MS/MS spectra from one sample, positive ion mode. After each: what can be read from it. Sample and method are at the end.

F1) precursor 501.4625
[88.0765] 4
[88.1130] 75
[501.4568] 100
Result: Low-mass fragments fit 88.1130 C5H14N+, 88.0765 C4H10NO+. Candidate ion formulas, none certain: C29H61N2O4+ (score 0.16, explains 60%). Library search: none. Retention time: 246 s.

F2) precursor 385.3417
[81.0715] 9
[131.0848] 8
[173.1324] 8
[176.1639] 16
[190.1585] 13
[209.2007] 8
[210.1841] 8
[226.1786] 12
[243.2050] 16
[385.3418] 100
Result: Best ion formula, uncertain: C22H45N2O3+. A better scan would help confirm this. Estimated probability 0.77. Retention time: 242 s.
Assigned peaks: m/z 131.0848 C10H11+; m/z 173.1324 C13H17+; m/z 176.1639 C9H22NO2+; m/z 190.1585 C13H20N+ loss of C9H25NO3; m/z 209.2007 C13H25N2+ loss of C9H20O3; m/z 210.1841 C13H24NO+ loss of C9H21NO2; m/z 226.1786 C13H24NO2+ loss of C9H21NO; m/z 243.2050 C13H27N2O2+ loss of C9H18O; m/z 385.3418 precursor

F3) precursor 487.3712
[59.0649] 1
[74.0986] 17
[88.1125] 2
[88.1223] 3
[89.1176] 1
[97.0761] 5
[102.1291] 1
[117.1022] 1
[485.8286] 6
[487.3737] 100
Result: Low-mass fragments fit 117.1022 C5H13N2O+, 97.0761 C5H9N2+, 88.1125 C5H14N+. No formula scored well. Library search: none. Retention time: 244 s.

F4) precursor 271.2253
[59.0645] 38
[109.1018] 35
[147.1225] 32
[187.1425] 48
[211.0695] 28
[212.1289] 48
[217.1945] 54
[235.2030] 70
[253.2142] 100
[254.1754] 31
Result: Neutral losses: H2O to 253.2142, 2 H2O to 235.2030, 3 H2O to 217.1945. No formula scored well. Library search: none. Retention time: 235 s.

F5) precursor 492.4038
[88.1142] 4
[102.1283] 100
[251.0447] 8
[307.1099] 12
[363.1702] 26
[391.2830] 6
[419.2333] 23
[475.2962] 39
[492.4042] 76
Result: Best ion formula, uncertain: C30H54NO4+. This spectrum alone may not be enough to confirm it. Retention time: 254 s.

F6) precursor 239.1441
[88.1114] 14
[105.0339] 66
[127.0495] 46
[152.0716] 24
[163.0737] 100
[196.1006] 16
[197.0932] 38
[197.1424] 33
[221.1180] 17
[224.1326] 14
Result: No formula scored well. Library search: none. Retention time: 245 s.

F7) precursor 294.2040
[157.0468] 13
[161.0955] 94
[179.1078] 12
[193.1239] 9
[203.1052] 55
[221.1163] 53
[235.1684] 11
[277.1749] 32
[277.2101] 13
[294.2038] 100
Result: Candidate ion formulas, none certain: C17H28NO3+ (score 0.42, explains 38%). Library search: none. Retention time: 248 s.

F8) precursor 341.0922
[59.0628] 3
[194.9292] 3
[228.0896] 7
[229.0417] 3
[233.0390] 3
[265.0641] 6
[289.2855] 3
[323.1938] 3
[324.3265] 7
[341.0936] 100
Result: No formula scored well. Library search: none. Retention time: 245 s.

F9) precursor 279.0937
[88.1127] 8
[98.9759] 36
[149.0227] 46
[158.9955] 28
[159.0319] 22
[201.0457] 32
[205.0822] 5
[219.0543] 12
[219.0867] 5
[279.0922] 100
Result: Ion formula C18H16OP+; adduct and structure open. Much of the strong signal is not assigned to this ion. Retention time: 245 s.

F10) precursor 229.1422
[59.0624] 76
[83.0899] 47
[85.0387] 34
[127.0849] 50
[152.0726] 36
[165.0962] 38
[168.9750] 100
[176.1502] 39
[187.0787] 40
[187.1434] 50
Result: No formula scored well. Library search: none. Retention time: 258 s.

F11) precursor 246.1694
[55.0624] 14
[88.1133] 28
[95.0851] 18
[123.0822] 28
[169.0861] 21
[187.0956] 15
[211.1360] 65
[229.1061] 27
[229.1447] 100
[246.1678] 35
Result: Neutral losses: C3H9N to 187.0956. Low-mass fragments fit 95.0851 C7H11+. No formula scored well. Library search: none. Retention time: 243 s.

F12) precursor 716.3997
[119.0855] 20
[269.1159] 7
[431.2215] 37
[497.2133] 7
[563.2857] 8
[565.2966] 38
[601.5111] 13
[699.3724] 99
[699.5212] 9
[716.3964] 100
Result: Neutral losses: NH3 to 699.3724. Low-mass fragments fit 119.0855 C9H11+. Candidate ion formulas, none certain: C43H53F3N3O3+ (score 0.09, explains 83%). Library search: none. Retention time: 250 s.

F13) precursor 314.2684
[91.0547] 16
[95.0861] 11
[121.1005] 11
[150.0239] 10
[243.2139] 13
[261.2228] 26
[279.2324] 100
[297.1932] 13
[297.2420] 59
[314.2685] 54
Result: C18H36NO3+; most likely C18H32O3 as [M+NH4]+. No structure assigned. Estimated probability 0.82. Retention time: 258 s.
Assigned peaks: m/z 91.0547 C7H7+; m/z 95.0861 C7H11+; m/z 121.1005 C9H13+ loss of C9H23NO3; m/z 261.2228 C18H29O+ loss of 2 H2O + NH3; m/z 279.2324 C18H31O2+ loss of H2O + NH3; m/z 297.2420 C18H33O3+ loss of NH3; m/z 314.2685 precursor

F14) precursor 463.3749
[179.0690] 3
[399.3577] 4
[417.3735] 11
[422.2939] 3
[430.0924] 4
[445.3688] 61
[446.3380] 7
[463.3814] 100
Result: Best ion formula, uncertain: C29H51O4+. Estimated probability 0.76. Retention time: 244 s.
Structure candidates for C29H50O4 [M+H]+, most likely first: CC(=O)C12OC(C)(CCCC(C)CCCC(C)CCCC(C)C)CCC1(O)C(=O)C(C)=C2C 0.11; Alpha-Tocospiro A, CC(=O)C1(O)C(C)=C(C)C(=O)C12CCC(C)(CCCC(C)CCCC(C)CCCC(C)C)O2 0.09; CC1=C(C)C(=O)C2(CCC(C)(O)CCCC(C)CCCC(C)CCCC(C)C)OC2(C)C1=O 0.04; 6-henicosyl-2,4-dihydroxy-3-methylbenzoic acid, CCCCCCCCCCCCCCCCCCCCCc1cc(O)c(C)c(O)c1C(=O)O 0.04; none of these 0.72
Assigned peaks: m/z 179.0690 C10H11O3+; m/z 417.3735 C28H49O2+ loss of CH2O2; m/z 445.3688 C29H49O3+ loss of H2O; m/z 463.3814 precursor

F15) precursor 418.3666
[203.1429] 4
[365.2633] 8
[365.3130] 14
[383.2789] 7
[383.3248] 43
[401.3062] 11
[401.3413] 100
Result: Best ion formula, uncertain: C27H48NO2+. Another ion of the same compound would help confirm this. Estimated probability 0.82. Retention time: 249 s.
Assigned peaks: m/z 203.1429 C14H19O+; m/z 401.3413 C27H45O2+ loss of NH3

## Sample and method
Organism: Homo sapiens
Material: cultured cells
Strain: GSC 8-11
Genotype: scrambled shRNA control
Title: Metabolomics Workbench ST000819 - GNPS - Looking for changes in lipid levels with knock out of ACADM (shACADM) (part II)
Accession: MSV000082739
